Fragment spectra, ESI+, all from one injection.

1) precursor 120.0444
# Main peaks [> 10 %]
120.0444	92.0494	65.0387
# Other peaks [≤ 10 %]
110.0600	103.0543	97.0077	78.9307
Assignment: Tentatively 2-Aminobenzoic acid, Nc1ccccc1C(=O)O (C7H7NO2, [M+H-H2O]+). Eluted at 639 s.
Peaks:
  120.0444: C7H6NO+ (precursor)
  92.0494: C6H6N+ loss of CO
  65.0387: C5H5+ loss of C2HNO
Chance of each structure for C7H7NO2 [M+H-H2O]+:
  2-Aminobenzoic acid, Nc1ccccc1C(=O)O (62%)
  other (38%)

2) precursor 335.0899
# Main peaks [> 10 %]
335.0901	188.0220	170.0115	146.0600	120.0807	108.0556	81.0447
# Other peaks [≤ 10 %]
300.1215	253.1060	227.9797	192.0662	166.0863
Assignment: Ion formula probably C15H16ClN4O3+. Eluted at 599 s.
Peaks:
  335.0901: C15H16ClN4O3+ (precursor)
  188.0220: C6H7ClN3O2+
  170.0115: C6H5ClN3O+
  146.0600: C9H8NO+
  120.0807: C8H10N+
  108.0556: C5H6N3+
  81.0447: C4H5N2+

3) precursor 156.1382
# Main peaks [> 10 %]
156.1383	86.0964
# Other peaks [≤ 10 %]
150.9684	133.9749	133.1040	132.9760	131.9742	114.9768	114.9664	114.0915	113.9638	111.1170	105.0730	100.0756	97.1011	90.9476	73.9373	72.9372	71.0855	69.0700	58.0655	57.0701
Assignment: Likely the lipid FA 9:1 amide (C9H17NO, [M+H]+). Eluted at 614 s.
Peaks:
  156.1383: C9H18NO+ (precursor)
  114.0915: C6H12NO+ loss of C3H6
  111.1170: C8H15+ loss of CH3NO
  100.0756: C5H10NO+ loss of C4H8
  97.1011: C7H13+ loss of C2H5NO
  86.0964: C5H12N+ loss of C4H6O
  71.0855: C5H11+ loss of C4H7NO
  69.0700: C5H9+ loss of C4H9NO
  58.0655: C3H8N+ loss of C6H10O
  57.0701: C4H9+ loss of C5H9NO

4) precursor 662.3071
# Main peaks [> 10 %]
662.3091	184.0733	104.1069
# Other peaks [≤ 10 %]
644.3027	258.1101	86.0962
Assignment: Ranked ion formulas (unconfirmed): C31H49N3NaO9S+ (score 0.09, explains 93%). By mass alone: 104.1069 C5H14NO+. Eluted at 706 s.

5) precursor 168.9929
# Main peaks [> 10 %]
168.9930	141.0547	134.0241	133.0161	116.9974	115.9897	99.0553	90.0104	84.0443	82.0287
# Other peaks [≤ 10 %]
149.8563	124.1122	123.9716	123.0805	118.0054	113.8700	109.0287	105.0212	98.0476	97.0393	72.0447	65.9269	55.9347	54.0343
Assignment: The ion is C5H6NaO3S+. Another ion of the same compound would help confirm this. Some main peaks are unassigned, so the spectrum may be mixed. Eluted at 586 s.

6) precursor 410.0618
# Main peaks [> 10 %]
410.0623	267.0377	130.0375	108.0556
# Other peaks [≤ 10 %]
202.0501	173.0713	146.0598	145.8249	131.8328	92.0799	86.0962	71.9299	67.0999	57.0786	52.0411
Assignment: Ranked ion formulas (unconfirmed): C19H12N3O8+ (score 0.63, explains 68%). If right, neutral C19H11N3O8, [M+H]+. By mass alone: 108.0556 C5H6N3+, 86.0962 C5H12N+. Eluted at 588 s.

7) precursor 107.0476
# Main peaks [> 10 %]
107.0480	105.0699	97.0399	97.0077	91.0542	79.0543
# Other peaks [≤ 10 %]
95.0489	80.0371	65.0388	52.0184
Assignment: By mass alone: 91.0542 C7H7+, 79.0543 C6H7+, 65.0388 C5H5+, 52.0184 C3H2N+. Eluted at 595 s.

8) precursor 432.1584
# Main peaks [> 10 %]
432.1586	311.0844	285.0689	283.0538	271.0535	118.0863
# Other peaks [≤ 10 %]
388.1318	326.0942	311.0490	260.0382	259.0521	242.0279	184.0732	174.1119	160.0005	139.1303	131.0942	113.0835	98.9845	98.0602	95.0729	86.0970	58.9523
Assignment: Likely formula C21H25N3O5S ([M+H]+, ion C21H26N3O5S+). Eluted at 677 s.
Peaks:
  432.1586: C21H26N3O5S+ (precursor)
  388.1318: C19H22N3O4S+ loss of C2H4O
  326.0942: C14H18N2O5S+•
  311.0844: C17H15N2O2S+
  285.0689: C15H13N2O2S+
  283.0538: C15H11N2O2S+
  271.0535: C14H11N2O2S+
  260.0382: C13H10NO3S+
  242.0279: C13H8NO2S+
  184.0732: C9H12O4+•
  174.1119: C8H16NO3+
  118.0863: C5H12NO2+
  98.0602: C5H8NO+
  86.0970: C5H12N+

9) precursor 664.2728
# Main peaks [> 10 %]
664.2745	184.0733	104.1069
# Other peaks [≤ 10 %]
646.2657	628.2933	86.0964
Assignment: By mass alone: 104.1069 C5H14NO+, 86.0964 C5H12N+. Eluted at 716 s.

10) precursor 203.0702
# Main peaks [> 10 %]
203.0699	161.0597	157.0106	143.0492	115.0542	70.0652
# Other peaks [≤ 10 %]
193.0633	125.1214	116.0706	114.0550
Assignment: Neutral losses: C2H2O to 161.0597, C2H4O2 to 143.0492. By mass alone: 115.0542 C9H7+, 70.0652 C4H8N+. Eluted at 639 s.

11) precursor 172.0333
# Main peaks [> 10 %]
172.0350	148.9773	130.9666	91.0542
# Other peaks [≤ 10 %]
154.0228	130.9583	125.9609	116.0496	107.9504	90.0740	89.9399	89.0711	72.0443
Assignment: No confident match or formula. Eluted at 682 s.

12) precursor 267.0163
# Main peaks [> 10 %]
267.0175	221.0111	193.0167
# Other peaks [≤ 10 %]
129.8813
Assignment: Likely formula C11H7ClN2O4 ([M+H]+, ion C11H8ClN2O4+). Eluted at 577 s.
Peaks:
  267.0175: C11H8ClN2O4+ (precursor)
  221.0111: C10H6ClN2O2+ loss of CH2O2
  193.0167: C9H6ClN2O+ loss of C2H2O3
Chance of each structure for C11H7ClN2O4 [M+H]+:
  O=C(O)c1nc(-c2ccccc2Cl)[nH]c(=O)c1O (30%)
  O=C(O)c1nc(-c2ccc(Cl)cc2)[nH]c(=O)c1O (19%)
  O=C(O)c1nc(-c2cccc(Cl)c2)[nH]c(=O)c1O (7%)
  other (44%)

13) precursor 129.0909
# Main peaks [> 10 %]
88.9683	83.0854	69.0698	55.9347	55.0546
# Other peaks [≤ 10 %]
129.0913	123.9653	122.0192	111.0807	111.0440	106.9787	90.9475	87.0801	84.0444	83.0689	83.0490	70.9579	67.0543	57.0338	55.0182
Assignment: Likely formula C7H12O2 ([M+H]+, ion C7H13O2+). Eluted at 659 s.

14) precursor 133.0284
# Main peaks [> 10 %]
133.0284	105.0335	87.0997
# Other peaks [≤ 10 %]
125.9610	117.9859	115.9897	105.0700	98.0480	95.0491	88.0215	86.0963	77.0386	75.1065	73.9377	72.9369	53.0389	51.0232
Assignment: Ion formula probably C8H5O2+. Eluted at 586 s.
Peaks:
  133.0284: C8H5O2+ (precursor)
  105.0335: C7H5O+ loss of CO
  77.0386: C6H5+ loss of C2O2

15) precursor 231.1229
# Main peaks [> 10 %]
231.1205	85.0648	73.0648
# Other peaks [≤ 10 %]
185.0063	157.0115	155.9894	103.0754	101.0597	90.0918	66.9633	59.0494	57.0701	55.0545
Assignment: Ion formula probably C11H19O5+. Eluted at 640 s.
Peaks:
  231.1205: C11H19O5+ (precursor)
  103.0754: C5H11O2+
  101.0597: C5H9O2+
  85.0648: C5H9O+
  73.0648: C4H9O+
  59.0494: C3H7O+
  55.0545: C4H7+

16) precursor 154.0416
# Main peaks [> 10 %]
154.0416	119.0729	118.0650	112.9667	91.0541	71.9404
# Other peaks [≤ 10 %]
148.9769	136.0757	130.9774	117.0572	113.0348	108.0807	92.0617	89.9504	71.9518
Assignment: Ion formula probably C8H9ClN+. The call may need more than this one scan. Eluted at 721 s.
Peaks:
  154.0416: C8H9ClN+ (precursor)
  119.0729: C8H9N+•
  118.0650: C8H8N+ loss of HCl
  91.0541: C7H7+ loss of CH2ClN
Chance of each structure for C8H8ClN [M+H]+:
  5-chloro-2,3-dihydro-1H-indole, Clc1ccc2c(c1)CCN2 (9%)
  4-chloro-2,3-dihydro-1H-indole, Clc1cccc2c1CCN2 (6%)
  7-chloro-2,3-dihydro-1H-indole, Clc1cccc2c1NCC2 (5%)
  other (80%)

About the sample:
Organism: Homo sapiens
Method: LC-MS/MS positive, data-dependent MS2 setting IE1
Material: serum (reference material SRM 971)
Title: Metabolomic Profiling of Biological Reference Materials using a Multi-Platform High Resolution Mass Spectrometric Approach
